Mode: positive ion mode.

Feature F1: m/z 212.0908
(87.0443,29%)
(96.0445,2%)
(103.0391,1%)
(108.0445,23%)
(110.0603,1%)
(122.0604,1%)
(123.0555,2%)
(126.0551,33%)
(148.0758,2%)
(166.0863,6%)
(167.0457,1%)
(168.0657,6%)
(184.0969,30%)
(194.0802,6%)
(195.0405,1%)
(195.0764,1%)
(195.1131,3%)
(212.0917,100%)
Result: Losses from the precursor: H2O to 194.0802, CO to 184.0969, CH2O2 to 166.0863. By mass alone: 168.0657 C8H10NO3+, 126.0551 C6H8NO2+, 108.0445 C6H6NO+, 96.0445 C5H6NO+, 87.0443 C4H7O2+. Formula: undetermined. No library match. Retention 35 s.

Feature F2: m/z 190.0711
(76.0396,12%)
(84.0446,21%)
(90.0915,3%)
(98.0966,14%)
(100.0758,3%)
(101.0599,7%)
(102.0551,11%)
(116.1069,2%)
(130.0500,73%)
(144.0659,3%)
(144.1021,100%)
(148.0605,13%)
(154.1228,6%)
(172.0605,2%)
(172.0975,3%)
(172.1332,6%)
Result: [M+H]+ of C7H11NO5; best candidate, uncertain: N-acetyl-dl-glutamic acid, CC(=O)NC(CCC(=O)O)C(=O)O. Class: Carboxylic acids and derivatives. Confidence 0.57. Retention 38 s.
Fragment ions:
76.0396 = C2H6NO2+
84.0446 = C4H6NO+
101.0599 = C5H9O2+
102.0551 = C4H8NO2+
130.0500 = C5H8NO3+
148.0605 = C5H10NO4+
Candidates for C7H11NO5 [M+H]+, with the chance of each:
N-acetyl-dl-glutamic acid, CC(=O)NC(CCC(=O)O)C(=O)O, p=0.57
none of these, p=0.43

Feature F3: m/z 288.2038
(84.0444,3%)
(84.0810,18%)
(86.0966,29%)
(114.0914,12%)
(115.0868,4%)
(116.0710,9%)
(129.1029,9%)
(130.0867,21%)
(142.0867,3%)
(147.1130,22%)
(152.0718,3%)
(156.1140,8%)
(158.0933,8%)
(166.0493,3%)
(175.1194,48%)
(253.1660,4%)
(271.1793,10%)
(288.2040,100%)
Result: [M+H]+ of C12H25N5O3; probably isoleucylarginine, CCC(C)C(N)C(=O)NC(CCCN=C(N)N)C(=O)O or a near isomer. Class: Carboxylic acids and derivatives. Confidence 0.71. Retention 45 s.
Fragment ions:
84.0444 = C4H6NO+
84.0810 = C5H10N+
86.0966 = C5H12N+
114.0914 = C6H12NO+
115.0868 = C5H11N2O+
116.0710 = C5H10NO2+
129.1029 = C6H13N2O+
130.0867 = C6H12NO2+
142.0867 = C7H12NO2+
147.1130 = C6H15N2O2+
152.0718 = C8H10NO2+
156.1140 = C7H14N3O+
158.0933 = C6H12N3O2+
175.1194 = C6H15N4O2+
253.1660 = C12H21N4O2+
288.2040 = C12H26N5O3+ precursor
Candidates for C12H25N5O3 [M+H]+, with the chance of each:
LR dipeptide, CC(C)CC(N)C(=O)NC(CCCN=C(N)N)C(=O)O, p=0.24
isoleucylarginine, CCC(C)C(N)C(=O)NC(CCCN=C(N)N)C(=O)O, p=0.13
none of these, p=0.63

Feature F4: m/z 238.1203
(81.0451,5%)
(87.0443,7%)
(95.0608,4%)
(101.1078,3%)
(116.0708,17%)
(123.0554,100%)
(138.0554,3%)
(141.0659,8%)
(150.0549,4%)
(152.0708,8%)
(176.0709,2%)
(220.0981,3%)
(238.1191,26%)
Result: By mass alone: 152.0708 C8H10NO2+, 141.0659 C6H9N2O2+, 123.0554 C6H7N2O+, 116.0708 C5H10NO2+, 87.0443 C4H7O2+. Formula: undetermined. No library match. Retention 46 s.

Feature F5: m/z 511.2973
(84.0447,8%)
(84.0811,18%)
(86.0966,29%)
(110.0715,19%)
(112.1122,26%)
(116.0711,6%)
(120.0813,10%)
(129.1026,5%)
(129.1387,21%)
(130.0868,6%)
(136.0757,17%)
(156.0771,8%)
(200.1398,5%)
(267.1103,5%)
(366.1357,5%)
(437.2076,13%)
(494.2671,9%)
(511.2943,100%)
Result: By mass alone: 156.0771 C6H10N3O2+, 136.0757 C8H10NO+, 130.0868 C6H12NO2+, 129.1387 C7H17N2+, 129.1026 C6H13N2O+, 120.0813 C8H10N+, 116.0711 C5H10NO2+, 112.1122 C7H14N+, 110.0715 C5H8N3+, 86.0966 C5H12N+, 84.0811 C5H10N+, 84.0447 C4H6NO+. Possible markers: 136.0757 (tyrosine immonium), 120.0813 (phenylalanine immonium), 110.0715 (histidine immonium). Candidate ion formulas, none certain: C21H43N4O10+, score 0.37. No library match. Retention 123 s.

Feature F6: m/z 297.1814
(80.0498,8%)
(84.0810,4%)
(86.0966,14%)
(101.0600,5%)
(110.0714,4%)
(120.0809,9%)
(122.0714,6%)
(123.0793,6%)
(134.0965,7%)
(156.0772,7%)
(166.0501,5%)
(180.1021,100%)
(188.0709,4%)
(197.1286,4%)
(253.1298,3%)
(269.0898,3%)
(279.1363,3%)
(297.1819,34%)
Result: Best ion formula, uncertain: C15H25N2O4+. The call may need more than this one scan. Confidence 0.54. Retention 127 s.
Fragment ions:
80.0498 = C5H6N+
86.0966 = C5H12N+
101.0600 = C5H9O2+
120.0809 = C8H10N+
134.0965 = C9H12N+
166.0501 = C8H8NO3+
180.1021 = C10H14NO2+
297.1819 = C15H25N2O4+ precursor

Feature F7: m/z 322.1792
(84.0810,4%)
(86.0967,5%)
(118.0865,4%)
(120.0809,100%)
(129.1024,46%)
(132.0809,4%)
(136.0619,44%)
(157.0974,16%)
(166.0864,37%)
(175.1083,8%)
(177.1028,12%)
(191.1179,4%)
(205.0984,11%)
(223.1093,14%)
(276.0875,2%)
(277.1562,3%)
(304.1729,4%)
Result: By mass alone: 157.0974 C7H13N2O2+, 136.0619 C5H6N5+, 129.1024 C6H13N2O+, 120.0809 C8H10N+. Possible markers: 136.0619 (protonated adenine), 120.0809 (phenylalanine immonium). Formula: undetermined. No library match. Retention 129 s.

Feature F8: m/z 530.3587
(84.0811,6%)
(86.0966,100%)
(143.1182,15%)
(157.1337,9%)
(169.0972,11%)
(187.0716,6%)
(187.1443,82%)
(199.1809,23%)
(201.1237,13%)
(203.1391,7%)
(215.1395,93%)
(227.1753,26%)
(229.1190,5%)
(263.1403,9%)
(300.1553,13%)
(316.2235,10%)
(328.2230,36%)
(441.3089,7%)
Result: By mass alone: 169.0972 C8H13N2O2+, 157.1337 C8H17N2O+, 143.1182 C7H15N2O+, 86.0966 C5H12N+, 84.0811 C5H10N+. Possible markers: 86.0966 (leucine or isoleucine immonium). Candidate ion formulas, none certain: C30H48N3O5+, score 0.14. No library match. Retention 138 s.

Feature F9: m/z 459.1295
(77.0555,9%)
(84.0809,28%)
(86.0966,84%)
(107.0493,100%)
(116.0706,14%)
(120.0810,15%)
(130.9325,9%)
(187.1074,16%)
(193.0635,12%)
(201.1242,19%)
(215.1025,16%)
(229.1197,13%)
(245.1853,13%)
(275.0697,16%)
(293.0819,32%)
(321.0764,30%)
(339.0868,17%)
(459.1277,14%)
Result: By mass alone: 120.0810 C8H10N+, 116.0706 C5H10NO2+, 107.0493 C7H7O+, 86.0966 C5H12N+, 84.0809 C5H10N+. Possible markers: 120.0810 (phenylalanine immonium), 86.0966 (leucine or isoleucine immonium), 84.0809 (lysine or pipecolate immonium). Formula: undetermined. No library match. Retention 139 s.

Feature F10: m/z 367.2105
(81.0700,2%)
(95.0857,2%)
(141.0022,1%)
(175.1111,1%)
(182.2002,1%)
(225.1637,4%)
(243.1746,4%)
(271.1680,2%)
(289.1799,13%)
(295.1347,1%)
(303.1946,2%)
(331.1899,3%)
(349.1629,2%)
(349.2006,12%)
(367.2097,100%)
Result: Losses from the precursor: H2O to 349.2006, 2 H2O to 331.1899, CH2O2 + H2O to 303.1946. By mass alone: 95.0857 C7H11+, 81.0700 C6H9+. Candidate ion formulas, none certain: C19H28N4NaO2+, score 0.17. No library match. Retention 148 s.

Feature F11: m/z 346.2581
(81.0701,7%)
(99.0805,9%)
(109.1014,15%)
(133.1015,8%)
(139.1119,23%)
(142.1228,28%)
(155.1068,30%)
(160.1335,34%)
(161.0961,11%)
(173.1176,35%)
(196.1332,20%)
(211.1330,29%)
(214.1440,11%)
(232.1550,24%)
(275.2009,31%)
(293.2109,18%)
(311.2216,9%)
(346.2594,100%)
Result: C18H36NO5+; most likely C18H35NO5 as [M+H]+. No structure assigned. Confidence 0.87. Retention 166 s.
Fragment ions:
81.0701 = C6H9+
99.0805 = C6H11O+
109.1014 = C8H13+
133.1015 = C10H13+
139.1119 = C9H15O+
142.1228 = C8H16NO+
155.1068 = C9H15O2+
160.1335 = C8H18NO2+
161.0961 = C11H13O+
173.1176 = C9H17O3+
214.1440 = C11H20NO3+
232.1550 = C11H22NO4+
275.2009 = C18H27O2+
293.2109 = C18H29O3+
311.2216 = C18H31O4+
346.2594 = C18H36NO5+ precursor

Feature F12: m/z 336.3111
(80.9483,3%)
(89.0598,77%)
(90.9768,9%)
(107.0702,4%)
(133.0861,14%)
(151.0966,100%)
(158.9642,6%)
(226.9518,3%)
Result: [M+NH4]+ of C18H38O4; probably Triethylene Glycol Monododecyl Ether, CCCCCCCCCCCCOCCOCCOCCO or a near isomer. Class: Organooxygen compounds. Confidence 0.78. Retention 411 s.
Fragment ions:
107.0702 = C4H11O3+
151.0966 = C6H15O4+
Candidates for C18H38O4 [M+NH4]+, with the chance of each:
Triethylene Glycol Monododecyl Ether, CCCCCCCCCCCCOCCOCCOCCO, p=0.78
2-[2-(2-dodecan-2-yloxyethoxy)ethoxy]ethanol, CCCCCCCCCCC(C)OCCOCCOCCO, p=0.05
2-[2-(2-dodecan-3-yloxyethoxy)ethoxy]ethanol, CCCCCCCCCC(CC)OCCOCCOCCO, p=0.04
none of these, p=0.13

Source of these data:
Species: Mus musculus
Mass spectrometer: Q Exactive
Preparation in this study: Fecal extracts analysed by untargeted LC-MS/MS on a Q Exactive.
Treatment: BSH inactive (BSH-)
Material: feces
Medium: normal chow diet
Data set: BSH diet mouse fecal QE
